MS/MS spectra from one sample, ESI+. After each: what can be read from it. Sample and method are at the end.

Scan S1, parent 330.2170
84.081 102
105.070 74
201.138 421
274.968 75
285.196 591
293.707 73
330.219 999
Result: Tentative formulas, best first: C19H28N3O2+, score 0.73. If right, neutral C19H27N3O2, [M+H]+. Assuming C19H28N3O2+: main product ions: 285.196 C18H25N2O+, 201.138 C13H17N2+, 105.070 C8H9+, 84.081 C5H10N+. Precursor loses CH3NO to 285.196. Eluted at 2.3 min.

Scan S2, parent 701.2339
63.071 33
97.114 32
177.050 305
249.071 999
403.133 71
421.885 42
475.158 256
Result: Tentative formulas, best first: C37H37N2O12+, score 0.19. Eluted at 2.6 min.

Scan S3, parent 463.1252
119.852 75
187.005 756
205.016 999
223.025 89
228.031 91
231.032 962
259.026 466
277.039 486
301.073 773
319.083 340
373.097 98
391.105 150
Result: Tentative formulas, best first: C21H24N2O8P+, score 0.08. Precursor loses C6H10O5 to 301.073. Eluted at 2.6 min.

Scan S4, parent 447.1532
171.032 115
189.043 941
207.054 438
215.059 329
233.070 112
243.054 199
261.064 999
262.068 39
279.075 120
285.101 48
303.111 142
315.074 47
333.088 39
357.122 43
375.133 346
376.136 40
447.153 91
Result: Best ion formula, uncertain: C23H24N2NaO6+. Another ion of the same compound would help confirm this. Eluted at 2.6 min.
Peaks:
- 189.043 = C11H6N2Na+
- 233.070 = C15H9N2O+
- 243.054 = C14H8N2NaO+
- 261.064 = C14H10N2NaO2+ (C9H14O4 lost)
- 279.075 = C14H12N2NaO3+ (C9H12O3 lost)
- 285.101 = C17H14N2NaO+ (C6H10O5 lost)
- 303.111 = C17H16N2NaO2+ (C6H8O4 lost)
- 315.074 = C17H12N2NaO3+ (C6H12O3 lost)
- 447.153 = C23H24N2NaO6+ precursor

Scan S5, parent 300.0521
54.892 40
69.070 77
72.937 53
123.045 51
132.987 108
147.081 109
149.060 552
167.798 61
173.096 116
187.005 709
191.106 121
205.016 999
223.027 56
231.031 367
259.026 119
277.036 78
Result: Low-mass fragments fit 69.070 C5H9+. Eluted at 2.6 min.

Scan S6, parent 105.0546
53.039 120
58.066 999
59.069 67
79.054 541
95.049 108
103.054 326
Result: Best ion formula, uncertain: C4H9O3+. Eluted at 3.2 min.

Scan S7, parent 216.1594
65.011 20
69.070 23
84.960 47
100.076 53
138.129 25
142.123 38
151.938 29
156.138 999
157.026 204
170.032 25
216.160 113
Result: Likely formula C11H21NO3 ([M+H]+, ion C11H22NO3+). Eluted at 1.9 min.
Peaks:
- 100.076 = C5H10NO+ (C6H12O2 lost)
- 156.138 = C9H18NO+ (C2H4O2 lost)
- 216.160 = C11H22NO3+ precursor

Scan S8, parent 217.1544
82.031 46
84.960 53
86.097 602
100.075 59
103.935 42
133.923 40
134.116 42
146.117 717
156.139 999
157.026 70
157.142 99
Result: Best ion formula, uncertain: C10H21N2O3+. Likely class: Carboxylic acids and derivatives. Eluted at 2.0 min.
Ranked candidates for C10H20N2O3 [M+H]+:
- COC(=O)C(CC(C)C)NC(=O)C(C)N (in silico) (0.11)
- other (0.89)
Peaks:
- 86.097 = C5H12N+ (C5H9NO3 lost)
- 100.075 = C5H10NO+ (C5H11NO2 lost)
- 146.117 = C7H16NO2+ (C3H5NO lost)
- 156.139 = C9H18NO+ (CH3NO2 lost)

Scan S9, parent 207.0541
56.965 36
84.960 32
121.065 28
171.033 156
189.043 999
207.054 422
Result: Likely calcium adduct ion: CaC6H15O5+. Eluted at 0.8 min.

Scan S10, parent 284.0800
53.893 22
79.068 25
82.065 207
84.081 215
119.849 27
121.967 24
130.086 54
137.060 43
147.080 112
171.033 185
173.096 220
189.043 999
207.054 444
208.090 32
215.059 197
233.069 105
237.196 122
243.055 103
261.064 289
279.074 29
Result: Low-mass fragments fit 130.086 C6H12NO2+, 84.081 C5H10N+, 82.065 C5H8N+. Possible markers: 84.081 (lysine or pipecolate immonium). Eluted at 2.6 min.

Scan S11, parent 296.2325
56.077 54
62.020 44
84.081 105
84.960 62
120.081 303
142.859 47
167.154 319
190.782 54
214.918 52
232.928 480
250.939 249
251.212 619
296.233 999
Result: Best ion formula, uncertain: C16H30N3O2+. A better scan would help confirm this. Eluted at 2.2 min.
Ranked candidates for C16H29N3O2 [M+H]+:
- CC(C)CC(=O)NC(C(=O)N1CC2CNCC2C1)C(C)C (0.07)
- CN1CCN(CCC(=O)OC2CC3CCC(C2)N3C)CC1 (0.03)
- other (0.90)
Peaks:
- 84.081 = C5H10N+
- 120.081 = C8H10N+ (C8H20N2O2 lost)
- 167.154 = C10H19N2+ (C6H11NO2 lost)
- 251.212 = C15H27N2O+ (CH3NO lost)
- 296.233 = C16H30N3O2+ precursor

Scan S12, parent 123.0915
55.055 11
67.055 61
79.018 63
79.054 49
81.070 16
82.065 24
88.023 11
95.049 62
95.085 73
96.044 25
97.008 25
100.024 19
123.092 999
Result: Best ion formula, uncertain: C7H11N2+. Eluted at 1.6 min.

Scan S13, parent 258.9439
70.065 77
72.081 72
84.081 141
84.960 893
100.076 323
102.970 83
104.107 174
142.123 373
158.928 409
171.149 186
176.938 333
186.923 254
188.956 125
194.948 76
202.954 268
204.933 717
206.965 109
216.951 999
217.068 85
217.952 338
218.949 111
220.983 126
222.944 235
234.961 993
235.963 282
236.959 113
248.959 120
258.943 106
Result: Likely inorganic or metal-containing ion. Eluted at 0.3 min.

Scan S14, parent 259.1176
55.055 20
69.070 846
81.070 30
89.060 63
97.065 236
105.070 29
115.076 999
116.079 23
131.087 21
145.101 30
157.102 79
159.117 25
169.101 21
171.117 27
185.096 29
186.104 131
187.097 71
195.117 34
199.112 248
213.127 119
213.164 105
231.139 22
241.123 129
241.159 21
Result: Best ion formula, uncertain: C12H19O6+. Eluted at 3.3 min.
Peaks:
- 69.070 = C5H9+ (C7H10O6 lost)
- 89.060 = C4H9O2+ (C8H10O4 lost)
- 97.065 = C6H9O+ (C6H10O5 lost)
- 115.076 = C6H11O2+ (C6H8O4 lost)
- 187.097 = C9H15O4+ (C3H4O2 lost)

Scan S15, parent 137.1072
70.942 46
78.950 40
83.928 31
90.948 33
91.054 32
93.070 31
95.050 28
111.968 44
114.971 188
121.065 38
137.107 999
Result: Likely formula C8H12N2 ([M+H]+, ion C8H13N2+). Eluted at 1.8 min.

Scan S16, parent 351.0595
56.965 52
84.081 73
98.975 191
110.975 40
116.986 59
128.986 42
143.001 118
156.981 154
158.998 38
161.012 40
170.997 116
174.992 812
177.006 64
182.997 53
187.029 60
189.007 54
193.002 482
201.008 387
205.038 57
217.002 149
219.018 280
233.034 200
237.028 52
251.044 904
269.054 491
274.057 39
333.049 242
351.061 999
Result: Likely metal adduct ion. Eluted at 0.3 min.

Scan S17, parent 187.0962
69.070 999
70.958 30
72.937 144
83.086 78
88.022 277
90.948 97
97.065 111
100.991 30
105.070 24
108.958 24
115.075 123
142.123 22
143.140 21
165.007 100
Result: Best ion formula, uncertain: C9H15O4+. May be an in-source fragment. Eluted at 2.6 min.
Peaks:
- 69.070 = C5H9+ (C4H6O4 lost)
- 83.086 = C6H11+ (C3H4O4 lost)
- 97.065 = C6H9O+ (C3H6O3 lost)
- 115.075 = C6H11O2+ (C3H4O2 lost)

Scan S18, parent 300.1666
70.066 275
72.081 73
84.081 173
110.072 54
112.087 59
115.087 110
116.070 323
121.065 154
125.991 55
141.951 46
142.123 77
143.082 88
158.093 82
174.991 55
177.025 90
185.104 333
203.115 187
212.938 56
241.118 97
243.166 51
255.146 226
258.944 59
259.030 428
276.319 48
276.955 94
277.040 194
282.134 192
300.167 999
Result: Likely formula C12H21N5O4 ([M+H]+, ion C12H22N5O4+). A better scan would help confirm this. Eluted at 0.4 min.
Ranked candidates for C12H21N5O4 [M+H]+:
- N=C(N)NCCCC(NC=O)C(=O)N1CCCC1C(=O)O (in silico) (0.13)
- other (0.87)
Peaks:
- 70.066 = C4H8N+
- 72.081 = C4H10N+
- 84.081 = C5H10N+
- 110.072 = C5H8N3+ (C7H14N2O4 lost)
- 112.087 = C5H10N3+ (C7H12N2O4 lost)
- 115.087 = C5H11N2O+ (C7H11N3O3 lost)
- 116.070 = C5H10NO2+ (C7H12N4O2 lost)
- 121.065 = C8H9O+ (C4H13N5O3 lost)
- 142.123 = C8H16NO+ (C4H6N4O3 lost)
- 143.082 = C6H11N2O2+ (C6H11N3O2 lost)
- 158.093 = C6H12N3O2+ (C6H10N2O2 lost)
- 185.104 = C7H13N4O2+ (C5H9NO2 lost)
- 203.115 = C7H15N4O3+ (C5H7NO lost)
- 241.118 = C11H17N2O4+ (CH5N3 lost)
- 255.146 = C11H19N4O3+ (CH3NO lost)
- 300.167 = C12H22N5O4+ precursor

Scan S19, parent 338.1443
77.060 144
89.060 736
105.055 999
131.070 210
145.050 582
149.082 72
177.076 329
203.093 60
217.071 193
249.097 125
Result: Likely formula C13H20O9 ([M+NH4]+, ion C13H24NO9+). Eluted at 3.9 min.
Ranked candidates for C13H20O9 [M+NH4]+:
- COC(C)C(=O)OC(C)C(=O)OC(C)C(=O)OC(C)C(=O)O (0.18)
- COC(=O)C(C)OC(=O)C(C)OC(=O)C(C)OC(=O)C(C)O (in silico) (0.13)
- other (0.69)
Peaks:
- 77.060 = C3H9O2+
- 89.060 = C4H9O2+
- 105.055 = C4H9O3+
- 131.070 = C6H11O3+
- 145.050 = C6H9O4+ (C7H15NO5 lost)
- 149.082 = C6H13O4+ (C7H11NO5 lost)
- 177.076 = C7H13O5+ (C6H11NO4 lost)
- 217.071 = C9H13O6+ (C4H11NO3 lost)
- 249.097 = C10H17O7+ (C3H7NO2 lost)

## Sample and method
Sample origin: Rattus norvegicus
Instrument: Q Exactive
Preparation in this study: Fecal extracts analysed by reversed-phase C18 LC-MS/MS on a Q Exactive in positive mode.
This injection: treatment: control diet; setting: chronic disruption of rhythms; material: feces
Project: ONR Primary - Rat - fecal
